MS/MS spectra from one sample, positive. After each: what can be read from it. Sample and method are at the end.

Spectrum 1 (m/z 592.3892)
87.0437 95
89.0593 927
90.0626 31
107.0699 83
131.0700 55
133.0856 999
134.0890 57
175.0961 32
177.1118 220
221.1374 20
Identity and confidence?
Ion C26H58NO13+, likely [M+NH4]+ of C26H54O13; structure open. It comes off at 4.0 min.
Peak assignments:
m/z 87.0437 C4H7O2+
m/z 89.0593 C4H9O2+
m/z 107.0699 C4H11O3+
m/z 131.0700 C6H11O3+
m/z 133.0856 C6H13O3+
m/z 177.1118 C8H17O4+
Structure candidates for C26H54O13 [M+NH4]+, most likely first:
CCOCCOCCOCCOCCOCCOCCOCCOCCOCCOCCOCCOCCO 43%
OCCOCCOCCOCCOCCOCCCCOCCOCCOCCOCCOCCOCCO 5%
other 52%

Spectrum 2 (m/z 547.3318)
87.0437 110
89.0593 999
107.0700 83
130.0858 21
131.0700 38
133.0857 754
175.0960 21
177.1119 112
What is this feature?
[M+H]+ of C24H50O13, probably dodecaethylene glycol, OCCOCCOCCOCCOCCOCCOCCOCCOCCOCCOCCOCCO. It comes off at 4.0 min.
Peak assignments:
m/z 87.0437 C4H7O2+
m/z 89.0593 C4H9O2+
m/z 107.0700 C4H11O3+
m/z 133.0857 C6H13O3+
m/z 177.1119 C8H17O4+
Structure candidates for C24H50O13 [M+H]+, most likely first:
dodecaethylene glycol, OCCOCCOCCOCCOCCOCCOCCOCCOCCOCCOCCOCCO 84%
other 16%

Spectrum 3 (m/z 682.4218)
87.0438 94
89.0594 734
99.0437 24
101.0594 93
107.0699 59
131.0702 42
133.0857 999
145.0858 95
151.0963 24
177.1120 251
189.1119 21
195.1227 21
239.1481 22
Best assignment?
Ion C29H64NO16+, likely [M+NH4]+ of C29H60O16; structure open. It comes off at 4.0 min.
Peak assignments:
m/z 87.0438 C4H7O2+
m/z 89.0594 C4H9O2+
m/z 101.0594 C5H9O2+
m/z 107.0699 C4H11O3+
m/z 131.0702 C6H11O3+
m/z 133.0857 C6H13O3+
m/z 145.0858 C7H13O3+
m/z 177.1120 C8H17O4+
Structure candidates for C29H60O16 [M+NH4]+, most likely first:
OCCOCCOCCOCCOCCOCCOCCOCC(O)COCCOCCOCCOCCOCCOCCO (in silico) 9%
COC(O)COCCOCCOCCOCCOCCOCCOCCOCCOCCOCCOCCOCCOCCO 5%
OCCOCCOCCOCCOCCOCCOCC(O)CC(O)COCCOCCOCCOCCOCCOCCO (in silico) 3%
other 83%

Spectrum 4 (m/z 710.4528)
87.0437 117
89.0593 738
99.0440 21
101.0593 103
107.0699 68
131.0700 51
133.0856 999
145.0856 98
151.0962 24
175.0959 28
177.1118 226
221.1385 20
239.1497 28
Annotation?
Ion C31H68NO16+, likely [M+NH4]+ of C31H64O16; structure open. Class: Organooxygen compounds. It comes off at 4.1 min.
Peak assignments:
m/z 87.0437 C4H7O2+
m/z 89.0593 C4H9O2+
m/z 101.0593 C5H9O2+
m/z 107.0699 C4H11O3+
m/z 131.0700 C6H11O3+
m/z 133.0856 C6H13O3+
m/z 145.0856 C7H13O3+
m/z 177.1118 C8H17O4+
Structure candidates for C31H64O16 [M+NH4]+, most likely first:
COCCOCCOCCOCCOCCOCCOCCOCCOCCOCCOCCOCCOCCOCCOCCO 15%
OCCOCCOCCOCCOCCOCCOCCCOCCOCCOCCOCCOCCOCCOCCOCCO (in silico) 3%
CC(COCCOCCOCCOCCOCCOCCOCCO)OCCOCCOCCOCCOCCOCCOCCO (in silico) 3%
OCCOCCOCCOCCOCCOCCOCCOCCCOCCOCCOCCOCCOCCOCCOCCO (in silico) 3%
other 76%

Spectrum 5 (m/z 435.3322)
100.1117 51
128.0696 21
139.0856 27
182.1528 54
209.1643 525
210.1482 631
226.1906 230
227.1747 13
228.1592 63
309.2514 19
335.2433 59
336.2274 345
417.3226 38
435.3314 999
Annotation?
Best ion formula, uncertain: C24H43N4O3+. A better scan would help confirm this. It comes off at 4.1 min.
Peak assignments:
m/z 100.1117 C6H14N+
m/z 139.0856 C7H11N2O+
m/z 182.1528 C11H20NO+
m/z 209.1643 C12H21N2O+
m/z 210.1482 C12H20NO2+
m/z 226.1906 C12H24N3O+
m/z 228.1592 C12H22NO3+
m/z 335.2433 C18H31N4O2+
m/z 336.2274 C18H30N3O3+
m/z 417.3226 C24H41N4O2+
m/z 435.3314 C24H43N4O3+ precursor

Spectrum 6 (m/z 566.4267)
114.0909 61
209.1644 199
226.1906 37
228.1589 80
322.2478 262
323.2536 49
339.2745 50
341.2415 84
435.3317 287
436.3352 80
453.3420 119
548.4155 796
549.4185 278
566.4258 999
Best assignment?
Ion C30H56N5O5+, likely [M+H]+ of C30H55N5O5; structure open. It comes off at 4.3 min.
Peak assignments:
m/z 114.0909 C6H12NO+
m/z 209.1644 C12H21N2O+
m/z 226.1906 C12H24N3O+
m/z 228.1589 C12H22NO3+
m/z 322.2478 C18H32N3O2+
m/z 339.2745 C18H35N4O2+
m/z 341.2415 C18H33N2O4+
m/z 435.3317 C24H43N4O3+
m/z 453.3420 C24H45N4O4+
m/z 548.4155 C30H54N5O4+
m/z 566.4258 C30H56N5O5+ precursor
Structure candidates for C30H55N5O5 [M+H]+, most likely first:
O=C1CCCCCNC(=O)CCCCCNC(=O)CCCCCNC(=O)CCCCCNC(=O)CCCCCN1 45%
other 55%

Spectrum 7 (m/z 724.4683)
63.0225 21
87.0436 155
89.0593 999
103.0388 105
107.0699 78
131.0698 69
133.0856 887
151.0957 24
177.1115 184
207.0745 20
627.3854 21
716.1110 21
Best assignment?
Best ion formula, uncertain: C32H70NO16+. It comes off at 4.4 min.
Peak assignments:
m/z 87.0436 C4H7O2+
m/z 89.0593 C4H9O2+
m/z 103.0388 C4H7O3+
m/z 107.0699 C4H11O3+
m/z 131.0698 C6H11O3+
m/z 133.0856 C6H13O3+
m/z 177.1115 C8H17O4+
Structure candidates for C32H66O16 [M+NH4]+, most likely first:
OCCOCCOCCOCCOCCOCCOCCOCCCCOCCOCCOCCOCCOCCOCCOCCO (in silico) 11%
CCOCCOCCOCCOCCOCCOCCOCCOCCOCCOCCOCCOCCOCCOCCOCCO 4%
other 85%

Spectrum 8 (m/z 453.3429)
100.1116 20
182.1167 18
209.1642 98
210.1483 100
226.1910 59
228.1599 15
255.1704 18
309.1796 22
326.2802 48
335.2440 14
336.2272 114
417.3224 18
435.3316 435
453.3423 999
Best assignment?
[M+H]+ of C24H44N4O4; best candidate, uncertain: O=C1CCCCC(=O)NCCCCCCNC(=O)CCCCC(=O)NCCCCCCN1. It comes off at 4.5 min.
Peak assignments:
m/z 100.1116 C6H14N+
m/z 182.1167 C10H16NO2+
m/z 209.1642 C12H21N2O+
m/z 210.1483 C12H20NO2+
m/z 226.1910 C12H24N3O+
m/z 255.1704 C13H23N2O3+
m/z 309.1796 C16H25N2O4+
m/z 326.2802 C18H36N3O2+
m/z 336.2272 C18H30N3O3+
m/z 417.3224 C24H41N4O2+
m/z 435.3316 C24H43N4O3+
m/z 453.3423 C24H45N4O4+ precursor
Structure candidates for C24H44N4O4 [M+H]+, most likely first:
O=C1CCCCC(=O)NCCCCCCNC(=O)CCCCC(=O)NCCCCCCN1 63%
O=C1CCCCCNC(=O)CCCCCNC(=O)CCCCCNC(=O)CCCCCN1 8%
other 29%

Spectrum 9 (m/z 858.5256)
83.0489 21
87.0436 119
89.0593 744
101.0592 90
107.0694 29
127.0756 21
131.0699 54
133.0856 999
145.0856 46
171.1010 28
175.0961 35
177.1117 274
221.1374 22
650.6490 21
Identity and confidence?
Best ion formula, uncertain: C37H80NO20+. It comes off at 4.5 min.
Peak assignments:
m/z 87.0436 C4H7O2+
m/z 89.0593 C4H9O2+
m/z 101.0592 C5H9O2+
m/z 131.0699 C6H11O3+
m/z 133.0856 C6H13O3+
m/z 145.0856 C7H13O3+
m/z 177.1117 C8H17O4+

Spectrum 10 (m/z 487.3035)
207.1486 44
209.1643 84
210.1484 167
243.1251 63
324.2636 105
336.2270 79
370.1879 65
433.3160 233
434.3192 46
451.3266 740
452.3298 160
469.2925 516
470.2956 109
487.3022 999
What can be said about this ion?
Formula candidates: C24H44ClN4O4+ (83% of fragment height). Mass differences fit H2O to 469.2925, HCl to 451.3266. It comes off at 4.5 min.

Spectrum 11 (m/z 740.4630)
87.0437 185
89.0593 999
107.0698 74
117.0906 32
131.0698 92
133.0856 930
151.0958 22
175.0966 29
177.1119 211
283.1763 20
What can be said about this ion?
[M+NH4]+ of C32H66O17, probably HO-PEG16-OH, OCCOCCOCCOCCOCCOCCOCCOCCOCCOCCOCCOCCOCCOCCOCCOCCO. It comes off at 4.5 min.
Peak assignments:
m/z 87.0437 C4H7O2+
m/z 89.0593 C4H9O2+
m/z 107.0698 C4H11O3+
m/z 131.0698 C6H11O3+
m/z 133.0856 C6H13O3+
m/z 177.1119 C8H17O4+
Structure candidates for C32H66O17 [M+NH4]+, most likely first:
HO-PEG16-OH, OCCOCCOCCOCCOCCOCCOCCOCCOCCOCCOCCOCCOCCOCCOCCOCCO 84%
other 16%

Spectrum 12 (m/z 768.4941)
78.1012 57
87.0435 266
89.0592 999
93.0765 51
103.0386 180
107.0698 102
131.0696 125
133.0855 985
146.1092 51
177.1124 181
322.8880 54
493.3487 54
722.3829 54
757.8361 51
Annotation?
Ion C34H74NO17+, likely [M+NH4]+ of C34H70O17; structure open. Class: Organooxygen compounds. It comes off at 4.6 min.
Peak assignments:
m/z 87.0435 C4H7O2+
m/z 89.0592 C4H9O2+
m/z 103.0386 C4H7O3+
m/z 107.0698 C4H11O3+
m/z 131.0696 C6H11O3+
m/z 133.0855 C6H13O3+
m/z 177.1124 C8H17O4+
Structure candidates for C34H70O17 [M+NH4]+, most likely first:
CCOCCOCCOCCOCCOCCOCCOCCOCCOCCOCCOCCOCCOCCOCCOCCOCCO (in silico) 14%
other 86%

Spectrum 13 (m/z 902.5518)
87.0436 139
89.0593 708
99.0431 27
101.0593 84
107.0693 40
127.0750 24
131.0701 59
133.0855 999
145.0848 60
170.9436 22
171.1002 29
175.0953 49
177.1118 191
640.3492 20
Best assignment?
Best ion formula, uncertain: C39H84NO21+. It comes off at 4.6 min.
Peak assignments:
m/z 87.0436 C4H7O2+
m/z 89.0593 C4H9O2+
m/z 101.0593 C5H9O2+
m/z 131.0701 C6H11O3+
m/z 133.0855 C6H13O3+
m/z 145.0848 C7H13O3+
m/z 175.0953 C8H15O4+
m/z 177.1118 C8H17O4+

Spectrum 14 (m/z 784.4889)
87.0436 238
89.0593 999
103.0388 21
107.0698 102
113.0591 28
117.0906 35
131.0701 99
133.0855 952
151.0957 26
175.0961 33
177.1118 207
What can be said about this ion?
[M+NH4]+ of C34H70O18, probably HO-PEG17-OH, OCCOCCOCCOCCOCCOCCOCCOCCOCCOCCOCCOCCOCCOCCOCCOCCOCCO. It comes off at 4.7 min.
Peak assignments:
m/z 87.0436 C4H7O2+
m/z 89.0593 C4H9O2+
m/z 107.0698 C4H11O3+
m/z 131.0701 C6H11O3+
m/z 133.0855 C6H13O3+
m/z 177.1118 C8H17O4+
Structure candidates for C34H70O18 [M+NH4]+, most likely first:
HO-PEG17-OH, OCCOCCOCCOCCOCCOCCOCCOCCOCCOCCOCCOCCOCCOCCOCCOCCOCCO 87%
other 13%

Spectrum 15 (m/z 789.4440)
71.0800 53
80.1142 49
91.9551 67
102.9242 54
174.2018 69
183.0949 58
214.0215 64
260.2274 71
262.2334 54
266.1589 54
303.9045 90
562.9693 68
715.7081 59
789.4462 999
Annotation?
Best ion formula, uncertain: C34H70NaO18+. A better scan would help confirm this. It comes off at 4.7 min.

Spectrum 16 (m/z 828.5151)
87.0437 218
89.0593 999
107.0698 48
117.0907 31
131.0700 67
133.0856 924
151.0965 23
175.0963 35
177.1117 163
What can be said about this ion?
[M+NH4]+ of C36H74O19, probably OCCOCCOCCOCCOCCOCCOCCOCCOCCOCCOCCOCCOCCOCCOCCOCCOCCOCCO. Class: Organooxygen compounds. It comes off at 4.8 min.
Peak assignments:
m/z 87.0437 C4H7O2+
m/z 89.0593 C4H9O2+
m/z 107.0698 C4H11O3+
m/z 131.0700 C6H11O3+
m/z 133.0856 C6H13O3+
m/z 177.1117 C8H17O4+
Structure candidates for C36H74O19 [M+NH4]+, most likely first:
OCCOCCOCCOCCOCCOCCOCCOCCOCCOCCOCCOCCOCCOCCOCCOCCOCCOCCO 70%
other 30%

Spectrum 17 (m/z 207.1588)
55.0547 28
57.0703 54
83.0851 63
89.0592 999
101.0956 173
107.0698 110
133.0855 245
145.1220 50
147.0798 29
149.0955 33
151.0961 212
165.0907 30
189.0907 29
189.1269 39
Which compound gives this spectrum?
[M+H]+ of C10H22O4; best candidate, uncertain: Triethylene glycol monobutyl ether, CCCCOCCOCCOCCO. It comes off at 4.8 min.
Peak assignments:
m/z 57.0703 C4H9+
m/z 83.0851 C6H11+
m/z 89.0592 C4H9O2+
m/z 101.0956 C6H13O+
m/z 107.0698 C4H11O3+
m/z 133.0855 C6H13O3+
m/z 145.1220 C8H17O2+
m/z 151.0961 C6H15O4+
Structure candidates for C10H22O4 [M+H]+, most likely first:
Triethylene glycol monobutyl ether, CCCCOCCOCCOCCO 64%
other 36%

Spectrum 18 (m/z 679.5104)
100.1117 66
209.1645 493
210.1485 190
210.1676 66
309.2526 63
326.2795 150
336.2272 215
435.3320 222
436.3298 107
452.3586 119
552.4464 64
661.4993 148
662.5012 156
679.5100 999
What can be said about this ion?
[M+H]+ of C36H66N6O6; best candidate, uncertain: O=C1CCCCC(=O)NCCCCCCNC(=O)CCCCC(=O)NCCCCCCNC(=O)CCCCC(=O)NCCCCCCN1. It comes off at 4.8 min.
Peak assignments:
m/z 100.1117 C6H14N+
m/z 209.1645 C12H21N2O+
m/z 210.1485 C12H20NO2+
m/z 309.2526 C18H33N2O2+
m/z 326.2795 C18H36N3O2+
m/z 336.2272 C18H30N3O3+
m/z 435.3320 C24H43N4O3+
m/z 436.3298 C25H44N2O4+•
m/z 452.3586 C24H46N5O3+
m/z 552.4464 C30H58N5O4+
m/z 661.4993 C36H65N6O5+
m/z 679.5100 C36H67N6O6+ precursor
Structure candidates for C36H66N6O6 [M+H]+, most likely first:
O=C1CCCCC(=O)NCCCCCCNC(=O)CCCCC(=O)NCCCCCCNC(=O)CCCCC(=O)NCCCCCCN1 57%
other 43%

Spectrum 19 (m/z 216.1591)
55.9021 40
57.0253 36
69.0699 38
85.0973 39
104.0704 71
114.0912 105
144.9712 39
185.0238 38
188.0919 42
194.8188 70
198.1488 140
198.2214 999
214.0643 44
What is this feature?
The ion is C11H22NO3+. A better scan would help confirm this. It comes off at 5.0 min.

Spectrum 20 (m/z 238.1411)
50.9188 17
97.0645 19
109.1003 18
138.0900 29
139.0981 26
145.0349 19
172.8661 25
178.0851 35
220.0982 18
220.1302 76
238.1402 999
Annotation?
Ion C11H21NNaO3+, likely [M+Na]+ of C11H21NO3; structure open. Another ion of the same compound would help confirm this. It comes off at 5.1 min.
Peak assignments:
m/z 97.0645 C6H9O+
m/z 109.1003 C8H13+
m/z 138.0900 C8H12NO+
m/z 220.1302 C11H19NNaO2+
m/z 238.1402 C11H21NNaO3+ precursor

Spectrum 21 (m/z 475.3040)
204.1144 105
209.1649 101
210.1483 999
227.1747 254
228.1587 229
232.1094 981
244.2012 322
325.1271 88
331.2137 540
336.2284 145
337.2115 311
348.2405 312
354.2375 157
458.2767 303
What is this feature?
Formula candidates: C27H40N4NaO2+ (92% of fragment height). Mass differences fit NH3 to 458.2767. It comes off at 5.1 min.

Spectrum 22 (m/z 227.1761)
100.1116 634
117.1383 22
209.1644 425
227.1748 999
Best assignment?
[M+H]+ of C12H22N2O2; best candidate, uncertain: 1,8-diazacyclotetradecane-2,7-dione, O=C1CCCCC(=O)NCCCCCCN1. It comes off at 5.3 min.
Peak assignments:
m/z 100.1116 C6H14N+
m/z 209.1644 C12H21N2O+
m/z 227.1748 C12H23N2O2+ precursor
Structure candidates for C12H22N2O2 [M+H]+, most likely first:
1,8-diazacyclotetradecane-2,7-dione, O=C1CCCCC(=O)NCCCCCCN1 64%
other 36%

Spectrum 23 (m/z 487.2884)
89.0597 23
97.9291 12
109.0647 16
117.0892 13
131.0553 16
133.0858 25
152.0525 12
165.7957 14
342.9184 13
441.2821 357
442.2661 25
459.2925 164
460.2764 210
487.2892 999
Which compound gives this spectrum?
Formula candidates: C24H40N4NaO5+ (79% of fragment height). Mass differences fit HCN to 460.2764, CO to 459.2925, CH2O2 to 441.2821. Low-mass fragments fit 133.0858 C6H13O3+, 89.0597 C4H9O2+. It comes off at 5.5 min.

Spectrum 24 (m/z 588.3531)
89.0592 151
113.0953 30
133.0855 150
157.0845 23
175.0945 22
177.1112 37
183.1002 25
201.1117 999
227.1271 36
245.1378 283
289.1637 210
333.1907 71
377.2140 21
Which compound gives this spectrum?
Low-mass fragments fit 133.0855 C6H13O3+, 89.0592 C4H9O2+. Commonly read as 133.0855 (polyethylene glycol unit), 89.0592 (polyethylene glycol unit), though other structures fit. It comes off at 5.5 min.

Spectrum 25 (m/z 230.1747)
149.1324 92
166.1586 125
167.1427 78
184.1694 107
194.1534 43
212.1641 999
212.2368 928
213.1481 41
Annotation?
Ion C12H24NO3+, likely [M+H]+ of C12H23NO3; structure open. It comes off at 5.7 min.
Peak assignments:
m/z 149.1324 C11H17+
m/z 166.1586 C11H20N+
m/z 167.1427 C11H19O+
m/z 184.1694 C11H22NO+
m/z 194.1534 C12H20NO+
m/z 212.1641 C12H22NO2+
m/z 213.1481 C12H21O3+

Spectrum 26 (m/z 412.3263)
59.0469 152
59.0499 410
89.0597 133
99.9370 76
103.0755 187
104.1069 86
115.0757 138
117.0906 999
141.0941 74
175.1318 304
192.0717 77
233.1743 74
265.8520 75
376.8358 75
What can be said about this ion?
Ion C20H46NO7+, likely [M+NH4]+ of C20H42O7; structure open. A better scan would help confirm this. It comes off at 5.8 min.
Peak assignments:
m/z 59.0499 C3H7O+
m/z 89.0597 C4H9O2+
m/z 103.0755 C5H11O2+
m/z 115.0757 C6H11O2+
m/z 117.0906 C6H13O2+
m/z 175.1318 C9H19O3+
Structure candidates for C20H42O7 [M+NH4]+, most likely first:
CCOC(C)COC(C)COC(C)COC(C)COC(C)COC(C)CO 35%
CCOCC(C)OCC(C)OCC(C)OCC(C)OCC(C)OCC(C)O 22%
other 43%

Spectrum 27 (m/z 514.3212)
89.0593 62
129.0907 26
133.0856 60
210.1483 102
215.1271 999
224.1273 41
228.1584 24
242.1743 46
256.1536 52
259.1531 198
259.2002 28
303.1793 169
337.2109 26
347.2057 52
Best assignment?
Ion C23H48NO11+, likely [M+NH4]+ of C23H44O11; structure open. It comes off at 5.8 min.
Peak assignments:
m/z 89.0593 C4H9O2+
m/z 133.0856 C6H13O3+
m/z 210.1483 C12H20NO2+
m/z 215.1271 C11H19O4+
m/z 224.1273 C12H18NO3+
m/z 242.1743 C13H24NO3+
m/z 256.1536 C13H22NO4+
m/z 259.1531 C13H23O5+
Structure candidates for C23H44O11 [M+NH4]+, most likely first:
O=C(O)CCCCCCCC(=O)OCCOCCOCCOCCOCCOCCOCCO (in silico) 15%
O=C(CCCCCCCC(=O)OCCOCCOCCOCCO)OCCOCCOCCO (in silico) 7%
other 78%

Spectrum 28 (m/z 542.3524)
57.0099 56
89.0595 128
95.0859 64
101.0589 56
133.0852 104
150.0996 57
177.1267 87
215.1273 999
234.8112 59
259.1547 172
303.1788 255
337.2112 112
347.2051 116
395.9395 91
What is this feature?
Ion C25H52NO11+, likely [M+NH4]+ of C25H48O11; structure open. It comes off at 5.9 min.
Peak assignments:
m/z 89.0595 C4H9O2+
m/z 95.0859 C7H11+
m/z 101.0589 C5H9O2+
m/z 133.0852 C6H13O3+
m/z 177.1267 C12H17O+
m/z 215.1273 C11H19O4+

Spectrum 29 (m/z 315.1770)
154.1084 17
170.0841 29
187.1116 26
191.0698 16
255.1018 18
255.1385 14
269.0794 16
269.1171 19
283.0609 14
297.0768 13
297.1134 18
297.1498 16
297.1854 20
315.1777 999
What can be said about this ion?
Low-mass fragments fit 154.1084 C6H12N5+. It comes off at 5.9 min.

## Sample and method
Source given for the study: environmental samples
Instrument: LTQ Orbitrap Elite
Material: sea spray aerosol on filter
Study: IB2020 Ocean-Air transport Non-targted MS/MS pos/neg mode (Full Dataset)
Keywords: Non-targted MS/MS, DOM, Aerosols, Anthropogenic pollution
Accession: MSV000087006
